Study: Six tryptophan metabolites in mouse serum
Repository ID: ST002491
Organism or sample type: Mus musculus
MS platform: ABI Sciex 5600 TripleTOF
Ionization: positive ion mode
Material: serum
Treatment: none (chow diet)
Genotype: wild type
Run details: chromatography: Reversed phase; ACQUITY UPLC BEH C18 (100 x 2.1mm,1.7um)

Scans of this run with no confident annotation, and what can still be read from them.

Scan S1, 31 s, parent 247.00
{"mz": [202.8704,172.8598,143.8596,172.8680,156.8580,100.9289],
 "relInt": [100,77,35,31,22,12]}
Likely inorganic or metal-containing ion. This scan alone may not settle the call.

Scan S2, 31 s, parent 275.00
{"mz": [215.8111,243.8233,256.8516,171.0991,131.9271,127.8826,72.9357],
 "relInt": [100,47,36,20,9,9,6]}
Likely inorganic or metal-containing ion. This scan alone may not settle the call.

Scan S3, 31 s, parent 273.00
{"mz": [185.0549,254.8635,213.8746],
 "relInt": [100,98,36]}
Likely inorganic or metal-containing ion. This scan alone may not settle the call.
